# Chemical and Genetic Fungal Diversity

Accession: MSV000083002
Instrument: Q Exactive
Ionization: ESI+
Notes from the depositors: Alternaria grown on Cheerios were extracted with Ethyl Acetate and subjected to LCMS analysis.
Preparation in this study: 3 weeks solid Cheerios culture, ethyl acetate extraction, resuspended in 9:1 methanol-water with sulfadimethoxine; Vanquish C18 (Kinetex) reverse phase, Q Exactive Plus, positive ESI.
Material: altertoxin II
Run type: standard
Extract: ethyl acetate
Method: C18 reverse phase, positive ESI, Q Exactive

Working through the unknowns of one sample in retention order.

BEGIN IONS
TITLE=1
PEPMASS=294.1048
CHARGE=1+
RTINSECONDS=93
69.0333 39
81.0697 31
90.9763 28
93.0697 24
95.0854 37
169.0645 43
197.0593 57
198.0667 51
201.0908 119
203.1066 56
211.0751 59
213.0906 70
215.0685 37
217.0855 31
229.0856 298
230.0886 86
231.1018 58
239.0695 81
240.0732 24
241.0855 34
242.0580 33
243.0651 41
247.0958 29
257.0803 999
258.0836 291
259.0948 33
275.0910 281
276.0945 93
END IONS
Tentatively Altenuene, COc1cc(O)c2c(c1)C1=CC(O)C(O)CC1(C)OC2=O (C15H16O6, [M+H]+). The selected precursor is its M+1 isotope peak. (p = 0.55)

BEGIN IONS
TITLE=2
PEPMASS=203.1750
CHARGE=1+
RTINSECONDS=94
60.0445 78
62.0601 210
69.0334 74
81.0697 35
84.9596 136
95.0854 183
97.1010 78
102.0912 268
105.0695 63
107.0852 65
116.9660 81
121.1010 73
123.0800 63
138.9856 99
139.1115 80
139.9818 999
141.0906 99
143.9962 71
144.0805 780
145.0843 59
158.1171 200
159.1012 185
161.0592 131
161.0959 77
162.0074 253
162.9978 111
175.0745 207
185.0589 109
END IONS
Ion formula probably C10H23N2O2+. This ion alone may not settle the call. Some main peaks are unassigned, so the spectrum may be mixed.

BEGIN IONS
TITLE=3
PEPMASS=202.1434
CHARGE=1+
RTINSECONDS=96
57.0700 148 C4H9+
62.0601 999 C2H8NO+
67.0542 93 C5H7+
79.0541 140 C6H7+
81.0697 157 C6H9+
84.9594 104
85.0282 159 C4H5O2+
93.0697 143 C7H9+
95.0853 446 C7H11+
102.0548 220 C4H8NO2+
102.0911 595 C5H12NO+
118.0859 173 C5H12NO2+ loss of C5H8O
119.0852 87 C9H11+ loss of CH9NO3
121.1010 93 C9H13+ loss of CH7NO3
131.9739 95
137.0957 87 C9H13O+ loss of CH7NO2
144.0805 458
147.0800 99
159.1015 102 C8H15O3+ loss of C2H5N
161.0590 84
162.0072 189
165.0907 304
166.0939 112
175.0750 132
183.1011 144
184.1326 183 C10H18NO2+ loss of H2O
185.1173 143 C10H17O3+ loss of NH3
202.1433 95 C10H20NO3+ (precursor)
END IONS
Ion C10H20NO3+, likely [M+H]+ of C10H19NO3; structure open. (p = 0.78)

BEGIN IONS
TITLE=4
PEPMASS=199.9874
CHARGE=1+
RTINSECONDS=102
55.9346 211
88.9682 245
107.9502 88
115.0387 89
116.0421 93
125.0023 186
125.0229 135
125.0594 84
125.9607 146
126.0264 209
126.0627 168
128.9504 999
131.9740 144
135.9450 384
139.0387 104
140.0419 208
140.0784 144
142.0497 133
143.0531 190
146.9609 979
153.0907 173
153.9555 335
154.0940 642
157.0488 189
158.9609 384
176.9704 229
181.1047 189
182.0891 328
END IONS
Reads as iron adduct ion (FeC5H8N2O3+). A better scan would help confirm this. (p = 0.93)

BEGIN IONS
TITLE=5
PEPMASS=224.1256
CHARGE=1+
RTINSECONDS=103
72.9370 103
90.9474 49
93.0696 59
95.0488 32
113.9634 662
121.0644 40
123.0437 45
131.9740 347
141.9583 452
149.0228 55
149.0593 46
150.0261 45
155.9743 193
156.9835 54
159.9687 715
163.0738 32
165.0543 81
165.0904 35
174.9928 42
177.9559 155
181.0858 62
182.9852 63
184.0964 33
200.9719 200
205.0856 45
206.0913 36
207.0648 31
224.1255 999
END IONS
Unassigned.

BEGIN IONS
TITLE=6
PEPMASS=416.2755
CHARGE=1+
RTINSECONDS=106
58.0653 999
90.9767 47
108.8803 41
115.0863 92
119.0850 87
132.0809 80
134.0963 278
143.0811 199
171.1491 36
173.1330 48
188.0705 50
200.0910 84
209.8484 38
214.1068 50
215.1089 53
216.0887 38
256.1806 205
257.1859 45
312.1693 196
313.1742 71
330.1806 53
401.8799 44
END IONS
Fragments with one fitting formula: 143.0811 C6H11N2O2+, 134.0963 C9H12N+, 132.0809 C9H10N+, 119.0850 C9H11+, 115.0863 C5H11N2O+, 58.0653 C3H8N+.

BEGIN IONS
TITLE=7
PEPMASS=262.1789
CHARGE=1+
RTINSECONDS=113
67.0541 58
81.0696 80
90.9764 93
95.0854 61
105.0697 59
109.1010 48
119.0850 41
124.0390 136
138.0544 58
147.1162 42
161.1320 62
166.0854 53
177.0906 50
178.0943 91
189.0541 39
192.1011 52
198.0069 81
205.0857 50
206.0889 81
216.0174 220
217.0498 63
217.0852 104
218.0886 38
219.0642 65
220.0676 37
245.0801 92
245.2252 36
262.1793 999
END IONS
Ion formula probably C16H24NO2+. A better scan would help confirm this.

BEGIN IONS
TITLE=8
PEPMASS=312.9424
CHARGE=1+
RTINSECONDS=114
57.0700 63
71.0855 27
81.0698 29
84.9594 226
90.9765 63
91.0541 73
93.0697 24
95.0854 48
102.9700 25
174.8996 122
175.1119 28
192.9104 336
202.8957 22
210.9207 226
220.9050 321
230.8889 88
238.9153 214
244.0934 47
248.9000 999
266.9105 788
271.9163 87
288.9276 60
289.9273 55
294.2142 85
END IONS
Reads as inorganic or metal-containing ion. (p = 0.80)

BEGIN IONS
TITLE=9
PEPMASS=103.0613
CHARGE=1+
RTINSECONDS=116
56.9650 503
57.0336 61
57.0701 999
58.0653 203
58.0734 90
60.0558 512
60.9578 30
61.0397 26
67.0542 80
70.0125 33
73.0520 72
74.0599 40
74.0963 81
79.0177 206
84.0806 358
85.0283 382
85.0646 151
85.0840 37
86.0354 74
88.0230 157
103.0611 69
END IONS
Ion formula C2H7N4O+; adduct and structure open.

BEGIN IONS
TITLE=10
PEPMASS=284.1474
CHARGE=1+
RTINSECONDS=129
55.0544 201 C4H7+
57.0701 498 C4H9+
67.0542 133 C5H7+
69.0698 469 C5H9+
71.0854 378 C5H11+
81.0697 241 C6H9+
83.0854 402 C6H11+
85.1011 112 C6H13+
89.0596 131 C4H9O2+
93.0695 133 C7H9+
94.0260 222
95.0852 359 C7H11+
97.0644 69 C6H9O+
97.1009 294 C7H13+
107.0853 248 C8H11+
109.1007 132 C8H13+
121.1010 87 C9H13+
123.1166 80 C9H15+
125.0207 90
135.1164 115 C10H15+
149.1322 77 C11H17+
152.0678 779
242.0764 370
243.0780 72
260.0864 999
261.0897 245
266.1367 117
278.0979 71
END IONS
Ion formula probably C14H22NO5+. A better scan would help confirm this. (p = 0.54)

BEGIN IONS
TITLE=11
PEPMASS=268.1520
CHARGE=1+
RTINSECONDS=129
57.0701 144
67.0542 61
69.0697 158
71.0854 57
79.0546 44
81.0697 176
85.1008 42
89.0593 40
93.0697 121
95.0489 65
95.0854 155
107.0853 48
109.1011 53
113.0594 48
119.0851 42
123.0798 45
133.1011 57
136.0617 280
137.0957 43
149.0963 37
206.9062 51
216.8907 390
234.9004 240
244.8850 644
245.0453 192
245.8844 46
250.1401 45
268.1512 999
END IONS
Fragments with one fitting formula: 137.0957 C9H13O+, 136.0617 C5H6N5+, 119.0851 C9H11+, 113.0594 C6H9O2+, 109.1011 C8H13+, 95.0854 C7H11+, 89.0593 C4H9O2+, 85.1008 C6H13+, 81.0697 C6H9+, 71.0854 C5H11+, 69.0697 C5H9+, 67.0542 C5H7+, 57.0701 C4H9+.

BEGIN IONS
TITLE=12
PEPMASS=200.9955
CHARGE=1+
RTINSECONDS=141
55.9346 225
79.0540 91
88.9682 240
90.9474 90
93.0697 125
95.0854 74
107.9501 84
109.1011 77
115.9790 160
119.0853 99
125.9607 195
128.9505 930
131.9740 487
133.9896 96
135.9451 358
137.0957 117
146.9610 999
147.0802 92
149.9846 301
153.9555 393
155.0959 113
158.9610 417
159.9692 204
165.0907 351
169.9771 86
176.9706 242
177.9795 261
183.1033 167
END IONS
Reads as inorganic or metal-containing ion. (p = 0.80)

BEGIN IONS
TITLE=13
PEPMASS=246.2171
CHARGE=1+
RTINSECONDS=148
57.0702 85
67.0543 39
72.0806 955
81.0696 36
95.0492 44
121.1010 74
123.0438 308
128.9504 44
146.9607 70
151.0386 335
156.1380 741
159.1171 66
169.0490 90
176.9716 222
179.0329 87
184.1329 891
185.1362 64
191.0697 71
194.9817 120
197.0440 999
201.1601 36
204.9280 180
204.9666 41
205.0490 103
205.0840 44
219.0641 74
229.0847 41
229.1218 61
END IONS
Fragments with one fitting formula: 156.1380 C9H18NO+, 72.0806 C4H10N+, 57.0702 C4H9+.

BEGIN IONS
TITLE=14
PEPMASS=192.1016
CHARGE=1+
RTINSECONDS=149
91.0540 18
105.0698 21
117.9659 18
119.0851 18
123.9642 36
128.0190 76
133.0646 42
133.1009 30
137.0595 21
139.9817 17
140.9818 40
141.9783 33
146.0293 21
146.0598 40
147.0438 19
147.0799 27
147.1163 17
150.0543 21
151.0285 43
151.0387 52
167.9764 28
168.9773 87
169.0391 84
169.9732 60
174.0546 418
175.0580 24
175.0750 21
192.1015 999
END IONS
Ion formula C11H14NO2+; adduct and structure open. A better scan would help confirm this.

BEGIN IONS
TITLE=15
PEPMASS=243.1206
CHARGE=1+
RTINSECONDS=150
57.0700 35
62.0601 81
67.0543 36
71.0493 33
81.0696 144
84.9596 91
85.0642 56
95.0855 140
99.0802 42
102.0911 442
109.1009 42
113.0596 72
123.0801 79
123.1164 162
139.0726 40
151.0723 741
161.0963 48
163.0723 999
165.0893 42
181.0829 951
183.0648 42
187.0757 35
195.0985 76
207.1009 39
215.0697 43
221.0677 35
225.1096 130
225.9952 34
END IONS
Precursor loses H2O to 225.1096. Fragments with one fitting formula: 123.1164 C9H15+, 123.0801 C8H11O+, 102.0911 C5H12NO+, 81.0696 C6H9+, 62.0601 C2H8NO+.
